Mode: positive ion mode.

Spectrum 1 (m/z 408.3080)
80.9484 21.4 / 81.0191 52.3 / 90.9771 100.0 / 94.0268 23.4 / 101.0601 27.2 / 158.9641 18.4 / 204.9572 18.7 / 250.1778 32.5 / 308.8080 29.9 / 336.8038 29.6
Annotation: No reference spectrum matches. Formula: undetermined. Fragments with one fitting formula: 101.0601 C5H9O2+. Observed at 72.5 min.

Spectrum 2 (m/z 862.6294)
81.0705 6.1 (C6H9+) / 86.0970 38.0 (C5H12N+) / 90.9772 7.3 / 146.9818 100.0 (C2H5NaO4P+) / 367.3203 9.0 (C21H44NaO3+) / 589.5562 8.3 / 657.5822 10.8 / 679.5635 47.1 / 680.5663 10.9 / 735.5313 11.1 (C41H77NaO7P+)
Annotation: Tentative composition C48H90NNaO8P+. Confidence 0.64. Observed at 72.5 min.

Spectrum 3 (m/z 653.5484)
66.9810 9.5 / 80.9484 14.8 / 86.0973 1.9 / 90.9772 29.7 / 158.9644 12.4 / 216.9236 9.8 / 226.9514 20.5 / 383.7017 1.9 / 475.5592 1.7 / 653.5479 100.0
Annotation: Reads as inorganic or metal-containing ion. Confidence 0.80. Observed at 72.5 min.

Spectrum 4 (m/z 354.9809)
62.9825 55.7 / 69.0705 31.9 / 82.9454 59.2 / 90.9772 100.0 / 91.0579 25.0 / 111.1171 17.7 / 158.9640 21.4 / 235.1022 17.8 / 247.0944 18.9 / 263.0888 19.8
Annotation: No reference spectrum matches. Formula: undetermined. Fragments with one fitting formula: 111.1171 C8H15+, 69.0705 C5H9+. Observed at 72.6 min.

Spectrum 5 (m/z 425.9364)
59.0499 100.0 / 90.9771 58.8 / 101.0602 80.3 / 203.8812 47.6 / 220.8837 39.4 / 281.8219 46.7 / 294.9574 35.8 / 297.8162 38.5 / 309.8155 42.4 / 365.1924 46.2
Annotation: Reads as inorganic or metal-containing ion. Confidence 0.80. Observed at 72.8 min.

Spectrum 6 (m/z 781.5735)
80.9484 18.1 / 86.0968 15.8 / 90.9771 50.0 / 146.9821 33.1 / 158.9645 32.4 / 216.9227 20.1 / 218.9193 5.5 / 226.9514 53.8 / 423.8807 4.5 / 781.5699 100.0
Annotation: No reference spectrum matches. Formula: undetermined. Fragments with one fitting formula: 86.0968 C5H12N+. Observed at 72.9 min.

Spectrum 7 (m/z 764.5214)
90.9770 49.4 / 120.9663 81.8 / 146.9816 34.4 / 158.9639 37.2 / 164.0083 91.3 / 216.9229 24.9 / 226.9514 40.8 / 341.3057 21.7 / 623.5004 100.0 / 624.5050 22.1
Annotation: Tentative composition C41H76NNaO8P+. Observed at 73.0 min.

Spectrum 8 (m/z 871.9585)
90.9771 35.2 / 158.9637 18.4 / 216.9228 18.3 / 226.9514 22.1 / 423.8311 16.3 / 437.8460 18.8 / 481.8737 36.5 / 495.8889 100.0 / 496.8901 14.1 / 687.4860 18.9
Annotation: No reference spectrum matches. Formula: undetermined. Observed at 73.1 min.

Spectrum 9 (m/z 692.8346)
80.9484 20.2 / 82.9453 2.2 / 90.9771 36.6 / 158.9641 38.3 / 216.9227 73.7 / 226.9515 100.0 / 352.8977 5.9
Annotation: Reads as inorganic or metal-containing ion. Confidence 0.80. Observed at 73.2 min.

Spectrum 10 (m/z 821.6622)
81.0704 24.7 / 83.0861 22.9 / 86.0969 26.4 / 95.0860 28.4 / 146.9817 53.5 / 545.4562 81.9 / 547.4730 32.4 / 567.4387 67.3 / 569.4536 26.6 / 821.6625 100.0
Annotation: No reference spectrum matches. Formula: undetermined. Fragments with one fitting formula: 95.0860 C7H11+, 86.0969 C5H12N+, 83.0861 C6H11+, 81.0704 C6H9+. Observed at 73.3 min.

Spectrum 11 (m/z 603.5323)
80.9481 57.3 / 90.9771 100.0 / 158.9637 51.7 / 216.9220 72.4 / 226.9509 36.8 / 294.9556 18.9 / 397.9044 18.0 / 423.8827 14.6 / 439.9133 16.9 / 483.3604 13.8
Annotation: Reads as inorganic or metal-containing ion. Confidence 0.80. Observed at 73.3 min.

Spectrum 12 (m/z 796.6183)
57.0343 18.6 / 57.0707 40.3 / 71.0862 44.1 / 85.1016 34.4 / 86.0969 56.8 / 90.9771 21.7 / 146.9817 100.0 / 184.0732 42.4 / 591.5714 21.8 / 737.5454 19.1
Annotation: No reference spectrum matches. Formula: undetermined. Neutral losses: C3H9N to 737.5454. Fragments with one fitting formula: 86.0969 C5H12N+, 85.1016 C6H13+, 71.0862 C5H11+. Observed at 73.3 min.

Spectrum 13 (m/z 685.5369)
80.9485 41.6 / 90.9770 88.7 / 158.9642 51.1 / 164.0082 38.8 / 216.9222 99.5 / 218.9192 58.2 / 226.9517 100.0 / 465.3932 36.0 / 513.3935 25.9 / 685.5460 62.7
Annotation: Tentative composition C41H74NaO6+. Observed at 73.5 min.

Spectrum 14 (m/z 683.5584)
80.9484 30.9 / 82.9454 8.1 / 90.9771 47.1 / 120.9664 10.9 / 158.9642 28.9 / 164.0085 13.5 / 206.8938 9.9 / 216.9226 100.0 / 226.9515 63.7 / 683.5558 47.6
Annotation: Reads as inorganic or metal-containing ion. Confidence 0.80. Observed at 73.5 min.

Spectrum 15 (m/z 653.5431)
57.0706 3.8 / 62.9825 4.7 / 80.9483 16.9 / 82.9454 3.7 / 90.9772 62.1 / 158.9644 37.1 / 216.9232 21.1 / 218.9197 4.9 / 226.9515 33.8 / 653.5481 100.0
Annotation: Reads as inorganic or metal-containing ion. Confidence 0.80. Observed at 73.5 min.

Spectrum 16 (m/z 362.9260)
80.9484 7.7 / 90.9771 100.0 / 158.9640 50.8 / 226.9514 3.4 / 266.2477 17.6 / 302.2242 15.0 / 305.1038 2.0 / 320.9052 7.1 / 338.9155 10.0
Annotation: Reads as inorganic or metal-containing ion. Confidence 0.80. Observed at 73.6 min.

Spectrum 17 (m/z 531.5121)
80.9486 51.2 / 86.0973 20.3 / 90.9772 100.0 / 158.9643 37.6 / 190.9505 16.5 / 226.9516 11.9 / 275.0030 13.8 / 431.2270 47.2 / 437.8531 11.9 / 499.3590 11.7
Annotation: Reads as inorganic or metal-containing ion. Confidence 0.80. Observed at 73.6 min.

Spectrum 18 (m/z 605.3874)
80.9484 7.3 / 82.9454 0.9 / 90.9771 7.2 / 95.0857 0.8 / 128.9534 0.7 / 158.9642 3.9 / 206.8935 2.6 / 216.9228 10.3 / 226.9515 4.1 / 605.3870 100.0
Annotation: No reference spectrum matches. Formula: undetermined. Fragments with one fitting formula: 95.0857 C7H11+. Observed at 73.8 min.

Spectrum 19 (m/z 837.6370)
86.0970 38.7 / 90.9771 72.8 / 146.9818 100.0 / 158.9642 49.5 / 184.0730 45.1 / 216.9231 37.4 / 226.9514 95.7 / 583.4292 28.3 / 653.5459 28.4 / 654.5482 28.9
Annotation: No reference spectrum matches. Formula: undetermined. Fragments with one fitting formula: 86.0970 C5H12N+. Observed at 74.0 min.

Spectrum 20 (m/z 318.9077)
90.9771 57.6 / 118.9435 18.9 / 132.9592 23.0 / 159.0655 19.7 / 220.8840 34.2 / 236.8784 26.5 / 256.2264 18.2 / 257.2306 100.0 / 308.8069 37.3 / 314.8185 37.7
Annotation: Reads as inorganic or metal-containing ion. Confidence 0.80. Observed at 74.0 min.

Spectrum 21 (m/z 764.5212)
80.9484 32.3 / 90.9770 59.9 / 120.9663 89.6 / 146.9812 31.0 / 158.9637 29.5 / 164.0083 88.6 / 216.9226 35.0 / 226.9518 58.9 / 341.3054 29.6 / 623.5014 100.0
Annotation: Likely formula C41H76NO8P ([M+Na]+, ion C41H76NNaO8P+). Observed at 74.0 min.

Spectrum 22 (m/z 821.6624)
81.0705 23.2 (C6H9+) / 83.0861 24.9 (C6H11+) / 95.0860 22.4 (C7H11+) / 109.1015 16.6 (C8H13+) / 135.1170 17.4 (C10H15+) / 545.4567 87.1 / 547.4724 31.2 / 567.4385 87.7 (C35H60NaO4+) / 569.4544 29.5 (C35H62NaO4+) / 821.6632 100.0 (precursor)
Annotation: Tentative composition C51H90NaO6+. Observed at 74.0 min.

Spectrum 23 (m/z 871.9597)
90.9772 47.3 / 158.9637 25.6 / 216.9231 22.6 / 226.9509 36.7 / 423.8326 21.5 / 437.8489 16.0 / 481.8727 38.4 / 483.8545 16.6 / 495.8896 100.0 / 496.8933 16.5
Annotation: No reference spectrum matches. Formula: undetermined. Observed at 74.2 min.

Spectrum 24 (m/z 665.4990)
90.9771 9.9 / 130.0030 23.4 / 148.0134 100.0 (C2H8NNaO3P+) / 158.9639 6.8 / 216.9223 5.0 / 226.9511 7.0 / 540.4752 61.7 (C34H63NNaO2+) / 541.4792 8.8 / 558.4857 81.5 / 559.4893 13.6
Annotation: Tentative composition C36H71N2NaO5P+. This ion alone may not settle the call. Confidence 0.76. Observed at 74.3 min.

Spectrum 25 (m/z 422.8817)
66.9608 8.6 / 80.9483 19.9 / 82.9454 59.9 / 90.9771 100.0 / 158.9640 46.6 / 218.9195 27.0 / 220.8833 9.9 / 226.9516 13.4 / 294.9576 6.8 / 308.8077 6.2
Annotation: Reads as inorganic or metal-containing ion. Confidence 0.80. Observed at 74.4 min.

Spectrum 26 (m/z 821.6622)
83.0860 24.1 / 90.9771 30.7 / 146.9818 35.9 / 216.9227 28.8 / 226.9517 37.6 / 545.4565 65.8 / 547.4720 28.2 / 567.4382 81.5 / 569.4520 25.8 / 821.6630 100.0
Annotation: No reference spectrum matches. Formula: undetermined. Fragments with one fitting formula: 83.0860 C6H11+. Observed at 74.5 min.

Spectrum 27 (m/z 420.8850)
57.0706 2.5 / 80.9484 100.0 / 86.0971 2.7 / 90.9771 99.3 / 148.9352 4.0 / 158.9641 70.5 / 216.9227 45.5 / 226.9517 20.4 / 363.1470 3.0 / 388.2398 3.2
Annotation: Reads as inorganic or metal-containing ion. Confidence 0.80. Observed at 74.6 min.

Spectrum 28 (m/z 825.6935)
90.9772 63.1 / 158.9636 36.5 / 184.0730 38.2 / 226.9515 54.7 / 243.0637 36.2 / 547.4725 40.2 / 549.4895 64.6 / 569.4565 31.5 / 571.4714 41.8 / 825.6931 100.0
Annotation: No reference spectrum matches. Formula: undetermined. Observed at 74.6 min.

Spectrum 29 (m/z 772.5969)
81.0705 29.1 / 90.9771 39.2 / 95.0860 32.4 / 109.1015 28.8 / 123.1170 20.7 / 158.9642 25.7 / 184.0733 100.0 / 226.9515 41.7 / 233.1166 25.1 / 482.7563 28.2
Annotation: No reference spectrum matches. Formula: undetermined. Fragments with one fitting formula: 123.1170 C9H15+, 109.1015 C8H13+, 95.0860 C7H11+, 81.0705 C6H9+. Observed at 74.7 min.

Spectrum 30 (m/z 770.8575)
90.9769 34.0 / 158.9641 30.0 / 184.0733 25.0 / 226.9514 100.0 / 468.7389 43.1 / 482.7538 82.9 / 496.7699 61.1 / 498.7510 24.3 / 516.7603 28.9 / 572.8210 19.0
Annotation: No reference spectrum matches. Formula: undetermined. Observed at 74.7 min.

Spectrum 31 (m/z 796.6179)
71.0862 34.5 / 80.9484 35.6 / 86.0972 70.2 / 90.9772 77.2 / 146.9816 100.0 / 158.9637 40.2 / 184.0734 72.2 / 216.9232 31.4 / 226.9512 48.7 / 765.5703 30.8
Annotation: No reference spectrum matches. Formula: undetermined. Fragments with one fitting formula: 86.0972 C5H12N+, 71.0862 C5H11+. Observed at 74.8 min.

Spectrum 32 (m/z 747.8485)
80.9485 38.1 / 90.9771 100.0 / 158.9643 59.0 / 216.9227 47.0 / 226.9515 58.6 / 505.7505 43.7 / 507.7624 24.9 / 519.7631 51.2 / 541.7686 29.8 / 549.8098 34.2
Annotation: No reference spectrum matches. Formula: undetermined. Observed at 74.9 min.

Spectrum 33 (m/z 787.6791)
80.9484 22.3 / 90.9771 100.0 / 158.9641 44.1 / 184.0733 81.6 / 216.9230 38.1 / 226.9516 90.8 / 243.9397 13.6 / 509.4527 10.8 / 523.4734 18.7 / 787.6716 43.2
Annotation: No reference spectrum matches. Formula: undetermined. Observed at 74.9 min.

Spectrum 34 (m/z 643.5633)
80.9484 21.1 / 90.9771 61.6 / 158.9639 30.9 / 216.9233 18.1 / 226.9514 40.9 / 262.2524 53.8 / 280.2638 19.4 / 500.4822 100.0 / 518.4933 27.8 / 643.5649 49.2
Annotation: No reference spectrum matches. Formula: undetermined. Observed at 75.0 min.

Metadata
Species: Bathymodiolus azoricus
Mass spectrometer: Q Exactive
Preparation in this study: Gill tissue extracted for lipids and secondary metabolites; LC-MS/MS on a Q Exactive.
Material: gill tissue
Data set: Bathymodiolus comp
Tags: metabolomics
Accession: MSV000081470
